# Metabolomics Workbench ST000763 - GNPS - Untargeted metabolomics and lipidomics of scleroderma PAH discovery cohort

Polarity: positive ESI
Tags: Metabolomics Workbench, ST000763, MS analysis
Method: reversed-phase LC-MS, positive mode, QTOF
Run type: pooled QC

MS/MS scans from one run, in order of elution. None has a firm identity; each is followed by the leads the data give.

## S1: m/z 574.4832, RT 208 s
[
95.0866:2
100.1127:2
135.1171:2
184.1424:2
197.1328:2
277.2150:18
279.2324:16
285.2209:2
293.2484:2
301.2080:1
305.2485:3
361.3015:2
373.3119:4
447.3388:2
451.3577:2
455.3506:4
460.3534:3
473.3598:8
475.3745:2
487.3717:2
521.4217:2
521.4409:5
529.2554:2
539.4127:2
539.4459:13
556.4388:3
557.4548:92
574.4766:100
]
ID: Ranked ion formulas (unconfirmed): C36H64NO4+ (64% of fragment height). The first would be C36H60O4 as [M+NH4]+. Under C36H64NO4+: fragment formulas: 557.4548 C36H61O4+, 539.4459 C36H59O3+, 373.3119 C25H41O2+, 279.2324 C18H31O2+, 277.2150 C18H29O2+. Losses from the precursor: H2O + NH3 to 539.4459.

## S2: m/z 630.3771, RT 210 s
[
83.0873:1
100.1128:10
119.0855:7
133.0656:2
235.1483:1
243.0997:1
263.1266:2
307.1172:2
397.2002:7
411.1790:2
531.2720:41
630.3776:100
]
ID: Ranked ion formulas (unconfirmed): C39H52NO6+ (93% of fragment height); C32H57NO9P+ (97% of fragment height). By mass alone: 119.0855 C9H11+, 100.1128 C6H14N+.

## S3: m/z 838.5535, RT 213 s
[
184.0728:12 C5H15NO4P+
779.4825:1
820.5472:16 C46H79NO9P+ (H2O lost)
838.5561:100 C46H81NO10P+ precursor
]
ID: Likely formula C46H80NO10P ([M+H]+, ion C46H81NO10P+). Class: Glycerophospholipids.

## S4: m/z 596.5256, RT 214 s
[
88.1135:1
100.1121:2
245.2236:1
263.2374:2
279.2302:4
280.2317:2
281.2448:2
293.2496:1
297.2486:2
298.3132:2
307.2668:2
405.3666:1
407.3806:2
419.3547:2
419.3795:1
445.3788:2
477.3875:1
497.4709:1
507.4593:1
515.4817:5 C35H63O2+ (CH7NO3 lost)
525.4644:12 C36H61O2+ (H9NO3 lost)
533.5098:1
543.4742:46
561.4854:100 C36H65O4+ (H2O + NH3 lost)
578.4546:2
579.2591:3
579.4984:44 C36H67O5+ (NH3 lost)
596.5182:40
]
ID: Ion formula probably C36H70NO5+.

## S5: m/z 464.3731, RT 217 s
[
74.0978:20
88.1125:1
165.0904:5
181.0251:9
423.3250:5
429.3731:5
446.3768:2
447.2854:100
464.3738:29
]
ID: Ion formula probably C28H50NO4+. A better scan would help confirm this. Some main peaks are unassigned, so the spectrum may be mixed.

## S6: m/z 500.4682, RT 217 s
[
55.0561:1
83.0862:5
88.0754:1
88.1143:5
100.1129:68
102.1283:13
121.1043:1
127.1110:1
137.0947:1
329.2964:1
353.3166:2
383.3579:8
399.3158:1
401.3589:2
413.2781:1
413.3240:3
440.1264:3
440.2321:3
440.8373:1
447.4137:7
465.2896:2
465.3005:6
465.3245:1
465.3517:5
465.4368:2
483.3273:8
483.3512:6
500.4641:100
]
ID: Ranked ion formulas (unconfirmed): C30H62NO4+ (31% of fragment height). By mass alone: 102.1283 C6H16N+, 100.1129 C6H14N+, 83.0862 C6H11+.

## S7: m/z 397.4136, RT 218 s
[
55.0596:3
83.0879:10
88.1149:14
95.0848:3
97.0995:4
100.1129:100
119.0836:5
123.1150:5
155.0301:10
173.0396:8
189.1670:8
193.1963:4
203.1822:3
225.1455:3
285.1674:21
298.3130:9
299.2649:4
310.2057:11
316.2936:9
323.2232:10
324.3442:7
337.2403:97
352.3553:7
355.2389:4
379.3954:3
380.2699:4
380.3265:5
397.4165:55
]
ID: Ion formula C25H53N2O+; adduct and structure open. A better scan would help confirm this.

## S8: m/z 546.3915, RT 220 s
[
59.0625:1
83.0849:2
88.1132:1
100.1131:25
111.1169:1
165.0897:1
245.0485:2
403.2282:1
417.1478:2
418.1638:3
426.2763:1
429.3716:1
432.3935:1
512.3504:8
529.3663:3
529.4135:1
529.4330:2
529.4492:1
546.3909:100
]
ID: Ranked ion formulas (unconfirmed): C28H56N3O5S+ (66% of fragment height). Losses from the precursor: NH3 to 529.3663. By mass alone: 100.1131 C6H14N+, 83.0849 C6H11+.

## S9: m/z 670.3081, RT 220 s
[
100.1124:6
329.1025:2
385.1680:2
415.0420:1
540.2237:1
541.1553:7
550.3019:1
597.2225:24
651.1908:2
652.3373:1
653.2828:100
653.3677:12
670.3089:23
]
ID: Losses from the precursor: NH3 to 653.2828. By mass alone: 100.1124 C6H14N+.

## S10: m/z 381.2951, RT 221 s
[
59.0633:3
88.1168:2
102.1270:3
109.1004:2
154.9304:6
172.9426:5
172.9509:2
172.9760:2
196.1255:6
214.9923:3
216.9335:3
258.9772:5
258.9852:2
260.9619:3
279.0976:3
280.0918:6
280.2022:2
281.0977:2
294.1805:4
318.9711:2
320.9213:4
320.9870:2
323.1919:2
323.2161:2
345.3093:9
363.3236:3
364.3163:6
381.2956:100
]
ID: By mass alone: 109.1004 C8H13+, 102.1270 C6H16N+.

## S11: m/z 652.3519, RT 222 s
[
163.1130:1
219.1741:2
271.2099:1
279.1147:1
335.1748:1
467.1398:4 C22H29O7P2+
523.1965:12
579.2645:14 C30H45O7P2+ (C4H11N lost)
635.3248:100 C34H53O7P2+ (NH3 lost)
652.3490:18 C34H56NO7P2+ precursor
]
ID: Ion formula probably C34H56NO7P2+.

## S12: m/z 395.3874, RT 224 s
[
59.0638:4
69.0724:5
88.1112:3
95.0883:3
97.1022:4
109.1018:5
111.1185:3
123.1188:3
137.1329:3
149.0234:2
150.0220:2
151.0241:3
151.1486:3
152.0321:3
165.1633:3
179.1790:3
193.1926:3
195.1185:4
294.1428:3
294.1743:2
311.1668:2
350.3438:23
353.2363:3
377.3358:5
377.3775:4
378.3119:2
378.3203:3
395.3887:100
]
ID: Ion formula probably C26H51O2+.

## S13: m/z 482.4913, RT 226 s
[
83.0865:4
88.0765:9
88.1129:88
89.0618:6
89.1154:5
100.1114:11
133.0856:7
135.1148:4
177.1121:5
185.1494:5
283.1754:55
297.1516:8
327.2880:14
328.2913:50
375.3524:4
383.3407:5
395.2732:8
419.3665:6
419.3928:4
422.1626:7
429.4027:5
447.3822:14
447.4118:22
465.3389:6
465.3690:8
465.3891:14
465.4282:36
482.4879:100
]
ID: By mass alone: 100.1114 C6H14N+, 88.1129 C5H14N+, 88.0765 C4H10NO+.

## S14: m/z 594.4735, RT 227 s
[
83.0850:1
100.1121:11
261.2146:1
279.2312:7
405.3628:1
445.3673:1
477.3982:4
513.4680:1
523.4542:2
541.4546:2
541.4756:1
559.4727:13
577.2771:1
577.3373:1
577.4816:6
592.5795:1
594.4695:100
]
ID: By mass alone: 100.1121 C6H14N+, 83.0850 C6H11+.

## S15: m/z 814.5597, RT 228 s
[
184.0727:12 C5H15NO4P+
674.4312:1
714.4665:1
796.5459:13 C44H79NO9P+ (H2O lost)
814.5559:100 C44H81NO10P+ precursor
]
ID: Ion formula probably C44H81NO10P+. Class: Glycerophospholipids.

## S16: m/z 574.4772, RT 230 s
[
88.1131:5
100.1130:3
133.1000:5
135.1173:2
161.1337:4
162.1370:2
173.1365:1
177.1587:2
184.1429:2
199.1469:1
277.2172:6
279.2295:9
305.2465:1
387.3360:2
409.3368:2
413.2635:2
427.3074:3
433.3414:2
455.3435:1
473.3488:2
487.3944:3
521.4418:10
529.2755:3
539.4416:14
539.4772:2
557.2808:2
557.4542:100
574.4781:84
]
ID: Ranked ion formulas (unconfirmed): C31H64N3O6+ (65% of fragment height). Losses from the precursor: NH3 to 557.4542, H2O + NH3 to 539.4416. By mass alone: 88.1131 C5H14N+.

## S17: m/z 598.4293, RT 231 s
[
133.0966:1
219.1739:1
405.3729:100 C27H49O2+
429.3722:8 C29H49O2+
447.3836:3
464.2867:1
470.3759:3
471.3861:5 C31H51O3+
499.3737:3
501.4107:2
509.3735:2
527.3726:3
527.4820:9
545.3779:13
545.4944:16
563.4012:1
563.4827:5
563.5049:7
581.2807:1
581.4073:9 C33H57O8+ (NH3 lost)
581.5195:14
598.4351:65 C33H60NO8+ precursor
]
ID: Likely formula C33H56O8 ([M+NH4]+, ion C33H60NO8+). A better scan would help confirm this.
Ranked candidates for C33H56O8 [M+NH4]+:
  CCCCCCCCCCCCCCCCCCCCCc1cc(O)cc(OC2OC(C(=O)O)C(O)C(O)C2O)c1 (in silico) 0.17
  not listed 0.83

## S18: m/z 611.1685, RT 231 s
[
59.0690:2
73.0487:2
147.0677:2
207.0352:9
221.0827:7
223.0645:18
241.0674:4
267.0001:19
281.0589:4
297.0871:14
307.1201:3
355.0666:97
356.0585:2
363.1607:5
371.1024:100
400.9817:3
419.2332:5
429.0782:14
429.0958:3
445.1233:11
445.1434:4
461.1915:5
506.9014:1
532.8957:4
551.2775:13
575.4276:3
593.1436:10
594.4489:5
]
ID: Reads as siloxane background ion.

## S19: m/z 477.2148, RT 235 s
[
83.0503:1
117.0092:6
129.0097:2
147.0202:4 C5H8O3P+
159.0164:2
165.0300:15
183.0412:23
198.9969:1
229.0016:57 C5H11O6P2+
271.0499:3
292.1815:1
311.1565:1
319.2941:2
331.1061:2
347.3361:2
361.0960:4 C15H23O6P2+
372.9680:1
373.3129:2
379.1044:18
387.1464:1
394.2306:3
417.1589:16 C19H31O6P2+ (C3H8O lost)
435.1699:100 C19H33O7P2+ (C3H6 lost)
445.3696:3
459.3633:1
459.3854:1
460.2672:2
477.2153:71 C22H39O7P2+ precursor
]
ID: Ion formula probably C22H39O7P2+.
